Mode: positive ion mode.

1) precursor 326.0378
{"masses": [326.037, 308.027, 261.029, 233.043, 279.025, 279.989, 243.995, 268.983, 207.926, 309.023, 263.024, 265.996, 297.010, 214.062, 131.025, 215.019, 303.007, 202.082], "heights": [100, 25, 16, 16, 11, 11, 8, 7, 6, 6, 5, 5, 5, 5, 5, 5, 5, 5], "ion": ["C11H12N5O3S2+ (precursor)", "C11H10N5O2S2+ loss of H2O", "", "", "", "", "C6H6N5O2S2+ loss of C5H6O", "", "", "", "", "", "C10H9N4O3S2+ loss of CH3N", "", "", "", "", ""]}
ID: Tentatively Urothion, CSc1c(C(O)CO)sc2nc3nc(N)[nH]c(=O)c3nc12 (C11H11N5O3S2, [M+H]+). A better scan would help confirm this. It comes off at 123 s.
Candidates for C11H11N5O3S2 [M+H]+, with the chance of each: Urothion, CSc1c(C(O)CO)sc2nc3nc(N)[nH]c(=O)c3nc12 (0.65) | not listed (0.35)

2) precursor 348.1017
{"masses": [167.090, 214.053, 346.086, 152.067, 135.052, 196.046, 212.041, 153.073, 137.072, 182.076, 197.047, 165.015, 214.014, 152.107, 181.072, 313.101, 168.094, 184.097], "heights": [100, 77, 45, 25, 22, 14, 14, 11, 9, 9, 8, 7, 7, 7, 6, 6, 6, 6], "ion": ["", "C9H12NO3S+", "", "C3H10N3O4+", "", "", "", "", "", "", "", "", "", "C9H14NO+", "", "", "", "C9H14NO3+"]}
ID: Ion C16H18N3O4S+, likely [M+H]+ of C16H17N3O4S; structure open. Class: Benzimidazoles. It comes off at 133 s.
Candidates for C16H17N3O4S [M+H]+, with the chance of each: COc1c(CO)cnc(CS(=O)c2nc3ccc(O)cc3[nH]2)c1C (in silico) (0.12) | not listed (0.88)

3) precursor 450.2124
{"masses": [450.214, 274.179, 201.126, 257.175, 199.108, 275.184, 256.168, 200.116, 202.126, 433.214, 227.140, 150.125, 160.073, 268.084], "heights": [100, 14, 7, 3, 2, 2, 2, 1, 1, 1, 1, 1, 1, 1], "ion": ["C23H32NO8+ (precursor)", "C17H24NO2+", "C14H17O+", "C14H25O4+", "", "", "C17H22NO+", "", "", "", "C16H19O+", "", "", ""]}
ID: Ion C23H32NO8+, likely [M+H]+ of C23H31NO8; structure open. It comes off at 132 s.
Candidates for C23H31NO8 [M+H]+, with the chance of each: C[N+]1([O-])CCC23CCCCC2C1Cc1ccc(OC2OC(C(=O)O)C(O)C(O)C2O)cc13 (in silico) (0.11) | CN1CCC23CCCCC2C1C(O)c1ccc(OC2OC(C(=O)O)C(O)C(O)C2O)cc13 (0.11) | not listed (0.78)

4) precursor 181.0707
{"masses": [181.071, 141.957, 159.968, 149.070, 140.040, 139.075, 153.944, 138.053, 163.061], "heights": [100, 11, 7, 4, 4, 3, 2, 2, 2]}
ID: Ion formula C7H9N4O2+; adduct and structure open. A better scan would help confirm this. It comes off at 61 s.

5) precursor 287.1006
{"masses": [287.100, 270.074, 123.050, 169.056, 242.079, 153.022, 271.071, 123.024, 255.158, 177.050, 180.994, 223.051, 151.044, 152.014, 191.128, 241.103, 272.085], "heights": [100, 14, 6, 4, 2, 2, 1, 1, 1, 1, 1, 1, 1, 1, 1, 1, 1], "ion": ["C13H16N2NaO4+ (precursor)", "C13H13NNaO4+ loss of NH3", "", "C5H10N2NaO3+", "C12H13NNaO3+ loss of CH3NO", "", "", "", "", "C8H10NaO3+", "", "", "", "", "", "", ""]}
ID: [M+Na]+ of C13H16N2O4; a weak lead is Phenylacetylglutamine, NC(=O)CCC(NC(=O)Cc1ccccc1)C(=O)O or something close to it. Class: Carboxylic acids and derivatives. A better scan would help confirm this. It comes off at 129 s.
Candidates for C13H16N2O4 [M+Na]+, with the chance of each: Phenylacetylglutamine, NC(=O)CCC(NC(=O)Cc1ccccc1)C(=O)O (0.26) | not listed (0.74)

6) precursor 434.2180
{"masses": [434.218, 258.185, 259.188, 201.127, 199.111], "heights": [100, 20, 4, 2, 1], "ion": ["C23H32NO7+ (precursor)", "C17H24NO+", "", "C14H17O+", "C14H15O+"]}
ID: [M+H]+ of C23H31NO7; a weak lead is dextrorphan O-glucuronide, CN1CCC23CCCCC2C1Cc1ccc(OC2OC(C(=O)O)C(O)C(O)C2O)cc13 or something close to it. Class: Morphinans. It comes off at 128 s.
Candidates for C23H31NO7 [M+H]+, with the chance of each: dextrorphan O-glucuronide, CN1CCC23CCCCC2C1Cc1ccc(OC2OC(C(=O)O)C(O)C(O)C2O)cc13 (0.68) | C[N+]1(C2OC(C(=O)[O-])C(O)C(O)C2O)CCC23CCCCC2C1Cc1ccc(O)cc13 (in silico) (0.03) | not listed (0.29)

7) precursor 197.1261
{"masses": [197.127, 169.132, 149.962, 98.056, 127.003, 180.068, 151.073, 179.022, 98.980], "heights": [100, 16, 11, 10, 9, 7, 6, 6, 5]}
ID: Best ion formula, uncertain: C10H17N2O2+. Possibly formed in the source. It comes off at 126 s.

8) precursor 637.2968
{"masses": [637.296, 258.186, 259.187, 434.216, 434.241, 451.057, 435.223, 86.093, 239.082, 419.481, 425.450, 474.422, 477.022, 409.176, 429.972, 611.008, 130.047, 280.111], "heights": [100, 40, 7, 4, 4, 3, 2, 2, 2, 2, 2, 2, 2, 2, 2, 2, 2, 2], "ion": ["C31H45N2O12+ (precursor)", "C17H24NO+", "", "C23H32NO7+", "", "", "C20H35O10+", "", "", "", "", "", "", "C16H29N2O10+", "", "", "", "C21H14N+"]}
ID: Ion C31H45N2O12+, likely [M+H]+ of C31H44N2O12; structure open. A better scan would help confirm this. It comes off at 131 s.

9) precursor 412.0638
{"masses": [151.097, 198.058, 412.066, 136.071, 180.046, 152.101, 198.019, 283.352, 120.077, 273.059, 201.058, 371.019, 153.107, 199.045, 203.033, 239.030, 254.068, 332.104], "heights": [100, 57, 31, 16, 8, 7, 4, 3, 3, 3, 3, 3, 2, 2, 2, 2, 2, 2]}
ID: Ion C16H18N3O6S2+, likely [M+H]+ of C16H17N3O6S2; structure open. It comes off at 134 s.

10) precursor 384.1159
{"masses": [252.074, 384.115, 162.074, 284.877, 316.894, 102.016, 219.871, 206.071, 253.069, 192.046, 315.382, 161.096, 352.084, 316.942, 348.883], "heights": [100, 57, 9, 8, 8, 8, 7, 7, 7, 7, 7, 6, 6, 5, 4], "ion": ["C9H10N5O4+", "C14H18N5O8+ (precursor)", "", "", "", "", "", "C13H8N3+", "", "", "", "C11H13O+", "C13H14N5O7+ loss of CH4O", "", ""]}
ID: Tentatively S-N6-succinyladenosine, O=C(O)CC(Nc1ncnc2c1ncn2C1OC(CO)C(O)C1O)C(=O)O (C14H17N5O8, [M+H]+). It comes off at 70 s.
Candidates for C14H17N5O8 [M+H]+, with the chance of each: S-N6-succinyladenosine, O=C(O)CC(Nc1ncnc2c1ncn2C1OC(CO)C(O)C1O)C(=O)O (0.70) | not listed (0.30)

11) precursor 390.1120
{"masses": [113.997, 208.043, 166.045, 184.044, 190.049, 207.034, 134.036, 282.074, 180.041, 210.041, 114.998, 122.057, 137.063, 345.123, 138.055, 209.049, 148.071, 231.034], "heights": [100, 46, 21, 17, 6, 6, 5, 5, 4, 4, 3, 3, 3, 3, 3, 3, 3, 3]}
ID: Ion formula C18H20N3O5S+; adduct and structure open. It comes off at 133 s.

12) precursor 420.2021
{"masses": [420.203, 244.169, 199.111, 201.126, 245.172, 227.141, 200.116], "heights": [100, 13, 3, 3, 2, 1, 1], "ion": ["C22H30NO7+ (precursor)", "C16H22NO+", "C14H15O+", "C14H17O+", "", "C16H19O+", ""]}
ID: [M+H]+ of C22H29NO7; a weak lead is O=C(O)C1OC(Oc2ccc3c(c2)C24CCCCC2C(C3)NCC4)C(O)C(O)C1O or something close to it. It comes off at 128 s.
Candidates for C22H29NO7 [M+H]+, with the chance of each: O=C(O)C1OC(Oc2ccc3c(c2)C24CCCCC2C(C3)NCC4)C(O)C(O)C1O (0.68) | O=C(O)C1OC(Oc2ccc3c(c2)C24CCNC(CC2)CC4CC3)C(O)C(O)C1O (0.04) | not listed (0.28)

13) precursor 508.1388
{"masses": [198.057, 151.096, 168.101, 508.139, 136.072, 199.061, 311.088, 200.053, 180.044, 165.010, 152.099, 135.056, 150.090], "heights": [100, 29, 19, 18, 9, 8, 7, 7, 5, 4, 3, 3, 2], "ion": ["C9H12NO2S+", "C6H15O4+", "C9H14NO2+", "C22H26N3O9S+ (precursor)", "", "", "", "", "", "C7H5N2OS+", "", "", ""]}
ID: Best ion formula, uncertain: C22H26N3O9S+. It comes off at 124 s.
Candidates for C22H25N3O9S [M+H]+, with the chance of each: COc1c(C)cnc(CS(=O)c2nc3ccc(OC4OC(C(=O)O)C(O)C(O)C4O)cc3[nH]2)c1C (in silico) (0.14) | not listed (0.86)

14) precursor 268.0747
{"masses": [181.042, 268.075, 182.043, 137.028, 88.034, 166.025, 113.124, 81.064, 179.025, 183.042, 240.977, 152.012, 254.835, 222.071, 148.070, 150.930], "heights": [100, 81, 28, 8, 7, 6, 6, 6, 4, 4, 4, 4, 4, 4, 4, 3], "ion": ["C8H9N2OS+ loss of C3H5NO2", "C11H14N3O3S+ (precursor)", "", "C4H9O3S+", "", "C6H4N3O3+", "", "", "C8H7N2OS+ loss of C3H7NO2", "", "", "", "", "", "", ""]}
ID: Tentatively COc1ccc2nc(SCC(N)C(=O)O)[nH]c2c1 (C11H13N3O3S, [M+H]+). It comes off at 87 s.
Candidates for C11H13N3O3S [M+H]+, with the chance of each: COc1ccc2nc(SCC(N)C(=O)O)[nH]c2c1 (0.69) | not listed (0.31)

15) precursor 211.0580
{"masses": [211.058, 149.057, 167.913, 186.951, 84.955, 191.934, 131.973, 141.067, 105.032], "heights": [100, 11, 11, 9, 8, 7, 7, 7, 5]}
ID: Ion formula C8H12NaO5+; adduct and structure open. Another ion of the same compound would help confirm this. It comes off at 96 s.

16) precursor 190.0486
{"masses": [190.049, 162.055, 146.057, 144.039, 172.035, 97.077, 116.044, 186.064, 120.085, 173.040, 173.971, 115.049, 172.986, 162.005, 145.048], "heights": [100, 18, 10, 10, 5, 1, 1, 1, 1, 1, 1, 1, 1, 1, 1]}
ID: Ion formula C10H8NO3+; adduct and structure open. A better scan would help confirm this. It comes off at 117 s.

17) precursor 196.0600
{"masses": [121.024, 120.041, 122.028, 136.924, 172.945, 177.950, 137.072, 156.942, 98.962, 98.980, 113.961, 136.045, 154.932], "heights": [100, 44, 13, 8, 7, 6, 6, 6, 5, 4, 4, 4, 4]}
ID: Ion formula C9H10NO4+; adduct and structure open. A better scan would help confirm this. Much of the strong signal is not assigned to this ion. It comes off at 59 s.

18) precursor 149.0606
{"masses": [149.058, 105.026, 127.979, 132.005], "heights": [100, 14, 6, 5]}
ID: Best ion formula, uncertain: C9H9O2+. Possibly formed in the source. It comes off at 124 s.

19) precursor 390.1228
{"masses": [390.122, 214.089, 215.092, 196.078, 166.083, 150.089, 216.085, 197.076, 138.084, 182.061], "heights": [100, 32, 4, 3, 3, 2, 1, 1, 1, 1], "ion": ["C16H24NO8S+ (precursor)", "C10H16NO2S+", "", "C10H14NOS+", "", "", "", "", "", ""]}
ID: Best ion formula, uncertain: C16H24NO8S+. A better scan would help confirm this. It comes off at 120 s.
Candidates for C16H24NO8S [M]+, with the chance of each: COc1cc(C=CC(=O)OCC[N+](C)(C)C)cc(OC)c1OS(=O)(=O)O (in silico) (0.11) | not listed (0.89)

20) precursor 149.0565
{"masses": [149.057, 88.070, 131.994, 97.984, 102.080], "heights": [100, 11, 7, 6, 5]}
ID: Best ion formula, uncertain: C7H10NaO2+. A better scan would help confirm this. It comes off at 110 s.

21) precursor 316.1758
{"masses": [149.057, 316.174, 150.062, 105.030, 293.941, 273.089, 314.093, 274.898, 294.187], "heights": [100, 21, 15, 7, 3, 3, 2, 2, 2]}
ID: Best ion formula, uncertain: C15H26NO6+. Much of the strong signal is not assigned to this ion. It comes off at 125 s.

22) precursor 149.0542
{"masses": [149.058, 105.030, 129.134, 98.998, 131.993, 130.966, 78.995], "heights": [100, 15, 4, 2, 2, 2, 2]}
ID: Candidate ion formulas, none certain: C4H9N2O4+ (score 0.11, explains 33%). It comes off at 112 s.

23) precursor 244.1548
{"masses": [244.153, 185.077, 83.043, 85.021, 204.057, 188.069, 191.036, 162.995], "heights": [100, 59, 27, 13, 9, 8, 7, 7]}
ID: Ion formula C12H22NO4+; adduct and structure open. A better scan would help confirm this. It comes off at 117 s.

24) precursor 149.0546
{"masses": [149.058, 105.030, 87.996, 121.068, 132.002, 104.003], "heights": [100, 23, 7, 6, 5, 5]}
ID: Candidate ion formulas, none certain: C4H9N2O4+ (score 0.09, explains 33%). It comes off at 89 s.

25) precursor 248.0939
{"masses": [231.069, 135.041, 172.064, 95.045, 171.063, 107.045, 143.014, 215.028, 184.095, 201.130, 236.034, 154.054, 213.099, 230.091, 125.054, 153.049, 186.957, 233.073], "heights": [100, 23, 15, 13, 12, 12, 11, 9, 8, 8, 8, 7, 7, 7, 6, 6, 5, 5], "ion": ["C10H15O4S+ loss of NH3", "", "", "", "C8H11O4+ loss of C2H7NS", "", "", "", "C9H14NO3+ loss of CH4OS", "", "", "C4H12NO3S+ loss of C6H6O", "", "", "", "", "", ""]}
ID: Best ion formula, uncertain: C10H18NO4S+. A better scan would help confirm this. It comes off at 75 s.

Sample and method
Source: Homo sapiens
Mass spectrometer: maXis
Clinical group: healthy
Material: urine
Data set: DrugMetabolism
